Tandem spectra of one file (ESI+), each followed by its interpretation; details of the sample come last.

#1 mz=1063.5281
**strong, over 30%** 147.0659 [C6H11O4+] / 415.3214 [C27H43O3+] / 885.4839 [C45H73O17+] / 886.4844
**medium, 10 to 30%** 85.0288 [C4H5O2+] / 129.0538 [C6H9O3+] / 145.0464 / 163.0574 / 167.1035 / 181.1237 / 309.1169 [C12H21O9+] / 395.2921 [C27H39O2+] / 413.3059 [C27H41O3+] / 414.3099 / 883.4717 [C38H75O22+] / 884.4791 / 887.4895
**weak, up to 10%** 97.0262 / 109.0304 / 127.0417 / 147.1141 / 149.1332 [C11H17+] / 223.1347 / 269.1862 / 271.2016 / 273.0987 / 289.2141 / 343.1784 / 396.2985 / 397.3066 / 416.3190 / 431.3172 / 433.3341 / 441.2980 [C28H41O4+] / 903.4917 [C45H75O18+] / 1063.5322 [C51H83O23+ precursor]
Assignment: Best ion formula, uncertain: C51H83O23+. Likely class: Steroids and steroid derivatives. Confidence 0.56. Retention time: 258 s.

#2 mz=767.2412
**strong, over 30%** 285.0760 [C16H13O5+] / 287.0897 [C16H15O5+]
**medium, 10 to 30%** 189.0756 [C8H13O5+] / 286.0784 / 473.1452 [C24H25O10+]
**weak, up to 10%** 129.0547 [C6H9O3+] / 209.0407 / 288.0950 / 353.1018 [C20H17O6+] / 474.1501 / 475.1602 [C24H27O10+]
Assignment: C35H43O19+; most likely C35H42O19 as [M+H]+. No structure assigned. Confidence 0.72. Retention time: 263 s.

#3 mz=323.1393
**strong, over 30%** 147.0437 [C9H7O2+ coumaroyl acylium]
**medium, 10 to 30%** 119.0487 [C8H7O+ from *C=Cc1ccc(O)cc1] / 148.0473 / 160.0762 [C10H10NO+ from *CCc1c[nH]c2ccc(O)cc12]
Assignment: [M+H]+ of C19H18N2O3, probably N-(p-Coumaroyl) serotonin, O=C(C=Cc1ccc(O)cc1)NCCc1c[nH]c2ccc(O)cc12. Likely class: Indoles and derivatives. Confidence 0.71. Retention time: 255 s.
Candidates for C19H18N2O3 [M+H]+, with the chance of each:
N-(p-Coumaroyl) serotonin, O=C(C=Cc1ccc(O)cc1)NCCc1c[nH]c2ccc(O)cc12: 0.71
other: 0.29

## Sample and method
Source given for the study: food metagenome
Instrument: maXis
Setting: solid material, frozen
Extract: ethanol-water (19:1)
Material: Mixed_seeds
Method: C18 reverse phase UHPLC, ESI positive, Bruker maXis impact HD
Food category: food_source_plant
Data set: GFOP - Food - Beverage - Data set 1
Repository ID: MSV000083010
